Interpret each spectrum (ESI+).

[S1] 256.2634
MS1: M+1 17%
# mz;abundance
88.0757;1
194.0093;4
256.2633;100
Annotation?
The ion is C16H34NO+. This scan alone may not settle the call. RT = 27.6 min CE 21.

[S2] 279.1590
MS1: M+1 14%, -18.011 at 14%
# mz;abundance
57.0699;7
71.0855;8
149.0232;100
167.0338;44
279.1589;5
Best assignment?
Tentatively MEHP, CCCCC(CC)COC(=O)c1ccccc1C(=O)O (C16H22O4, [M+H]+). Class: Benzene and substituted derivatives. (p = 0.67). RT = 27.6 min CE 21.
Peak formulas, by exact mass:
279.1589 = C16H23O4+ precursor
167.0338 = C8H7O4+
149.0232 = C8H5O3+
71.0855 = C5H11+
57.0699 = C4H9+
Possible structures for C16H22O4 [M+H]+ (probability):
MEHP, CCCCC(CC)COC(=O)c1ccccc1C(=O)O, p=67%
Octyl hydrogen phthalate, CCCCCCCCOC(=O)c1ccccc1C(=O)O, p=4%
not listed, p=29%

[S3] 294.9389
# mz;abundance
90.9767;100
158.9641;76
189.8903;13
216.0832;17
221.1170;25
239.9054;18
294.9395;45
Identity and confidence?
Reads as salt cluster ion (C4H4O8Na5+). (p = 0.96). RT = 27.7 min CE 21.

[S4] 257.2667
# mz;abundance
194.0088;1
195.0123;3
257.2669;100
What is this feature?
Best ion formula, uncertain: C16H34NO+. What was isolated is the M+1 isotope of that ion. RT = 27.7 min CE 21.

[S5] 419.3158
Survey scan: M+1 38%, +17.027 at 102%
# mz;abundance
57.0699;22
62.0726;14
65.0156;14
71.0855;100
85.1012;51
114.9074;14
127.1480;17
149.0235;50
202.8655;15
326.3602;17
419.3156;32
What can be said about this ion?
Likely formula C26H42O4 ([M+H]+, ion C26H43O4+). Class: Benzene and substituted derivatives. (p = 0.95). RT = 27.7 min CE 21.
Peak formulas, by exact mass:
419.3156 = C26H43O4+ precursor
149.0235 = C8H5O3+
127.1480 = C9H19+
85.1012 = C6H13+
71.0855 = C5H11+
57.0699 = C4H9+
Possible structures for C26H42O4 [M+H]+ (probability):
Diisononyl phthalate, CC(C)CCCCCCOC(=O)c1ccccc1C(=O)OCCCCCCC(C)C, p=30%
Bis(3,5,5-trimethylhexyl) phthalate, CC(CCOC(=O)c1ccccc1C(=O)OCCC(C)CC(C)(C)C)CC(C)(C)C, p=8%
Maxacalcitol, C=C1C(=CC=C2CCCC3(C)C2CCC3C(C)OCCC(C)(C)O)CC(O)CC1O, p=6%
bis(2,4-dimethylheptyl) benzene-1,2-dicarboxylate, CCCC(C)CC(C)COC(=O)c1ccccc1C(=O)OCC(C)CC(C)CCC, p=4%
CC(C)CCCCCCCOC(=O)c1ccccc1C(=O)OCCCCCC(C)C, p=3%
not listed, p=49%

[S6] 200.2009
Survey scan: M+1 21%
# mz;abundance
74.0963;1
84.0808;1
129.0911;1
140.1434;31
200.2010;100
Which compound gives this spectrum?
Likely formula C12H25NO ([M+H]+, ion C12H26NO+). (p = 0.76). RT = 27.7 min CE 21.
Peak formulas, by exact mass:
200.2010 = C12H26NO+ precursor
140.1434 = C9H18N+ loss of C3H8O

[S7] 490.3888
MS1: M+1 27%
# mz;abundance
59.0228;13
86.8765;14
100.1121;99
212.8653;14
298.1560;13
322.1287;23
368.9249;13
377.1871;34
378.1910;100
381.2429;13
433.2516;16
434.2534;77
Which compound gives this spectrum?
Best ion formula, uncertain: C30H52NO4+. This scan alone may not settle the call. RT = 27.7 min CE 21.

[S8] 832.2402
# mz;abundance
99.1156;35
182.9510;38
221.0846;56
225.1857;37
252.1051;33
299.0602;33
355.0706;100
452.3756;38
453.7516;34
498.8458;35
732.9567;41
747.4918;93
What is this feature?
Reads as siloxane background ion. This scan alone may not settle the call. (p = 0.93). RT = 27.7 min CE 21.

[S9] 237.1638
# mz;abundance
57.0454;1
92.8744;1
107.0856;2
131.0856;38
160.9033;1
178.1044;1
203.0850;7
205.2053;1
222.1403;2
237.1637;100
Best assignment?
Best ion formula, uncertain: C18H21+. (p = 0.78). RT = 27.7 min CE 21.
Peak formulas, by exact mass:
237.1637 = C18H21+ precursor
131.0856 = C10H11+
107.0856 = C8H11+

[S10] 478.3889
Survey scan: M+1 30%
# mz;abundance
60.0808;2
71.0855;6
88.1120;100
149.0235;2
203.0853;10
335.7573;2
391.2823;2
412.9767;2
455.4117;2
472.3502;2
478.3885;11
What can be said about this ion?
Best ion formula, uncertain: C29H52NO4+. (p = 0.78). RT = 27.7 min CE 21.
Peak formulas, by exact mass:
478.3885 = C29H52NO4+ precursor
88.1120 = C5H14N+
71.0855 = C5H11+

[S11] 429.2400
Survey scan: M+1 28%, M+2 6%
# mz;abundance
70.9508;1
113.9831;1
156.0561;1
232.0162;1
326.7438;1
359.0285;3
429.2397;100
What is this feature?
Reads as siloxane background ion. This scan alone may not settle the call. (p = 0.93). RT = 27.7 min CE 21.

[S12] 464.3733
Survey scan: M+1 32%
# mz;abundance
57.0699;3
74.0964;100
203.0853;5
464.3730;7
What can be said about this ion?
Best ion formula, uncertain: C28H50NO4+. (p = 0.78). RT = 27.7 min CE 21.
Peak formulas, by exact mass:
464.3730 = C28H50NO4+ precursor
74.0964 = C4H12N+

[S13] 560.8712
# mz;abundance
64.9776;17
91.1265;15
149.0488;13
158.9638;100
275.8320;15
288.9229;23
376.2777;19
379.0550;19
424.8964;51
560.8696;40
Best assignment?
Reads as inorganic or metal-containing ion. (p = 0.80). RT = 27.7 min CE 21.

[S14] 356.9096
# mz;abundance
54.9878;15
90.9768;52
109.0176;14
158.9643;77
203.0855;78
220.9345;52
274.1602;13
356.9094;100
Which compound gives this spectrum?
Reads as inorganic or metal-containing ion. (p = 0.80). RT = 27.8 min CE 21.

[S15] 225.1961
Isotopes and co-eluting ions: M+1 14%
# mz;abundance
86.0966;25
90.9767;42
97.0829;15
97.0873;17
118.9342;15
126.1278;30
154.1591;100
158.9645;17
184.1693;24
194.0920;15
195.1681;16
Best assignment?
Best ion formula, uncertain: C13H25N2O+. (p = 0.74). RT = 27.8 min CE 21.
Peak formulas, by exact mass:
184.1693 = C11H22NO+ loss of C2H3N
154.1591 = C10H20N+ loss of C3H5NO
126.1278 = C8H16N+ loss of C5H9NO
86.0966 = C5H12N+

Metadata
Organism: Homo sapiens; human cytomegalovirus
Acquired on: Thermo Orbitrap Exploris 240
Preparation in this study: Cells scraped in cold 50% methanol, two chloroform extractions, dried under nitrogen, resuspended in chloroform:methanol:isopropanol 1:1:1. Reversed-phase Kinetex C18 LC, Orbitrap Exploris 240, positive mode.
Run details: time: 72 hours post infection; material: cultured primary fibroblast cells; strain: primary human foreskin fibroblasts (HFF); treatment: HCMV infection with vehicle (water); method: positive mode, reversed phase C18
Study: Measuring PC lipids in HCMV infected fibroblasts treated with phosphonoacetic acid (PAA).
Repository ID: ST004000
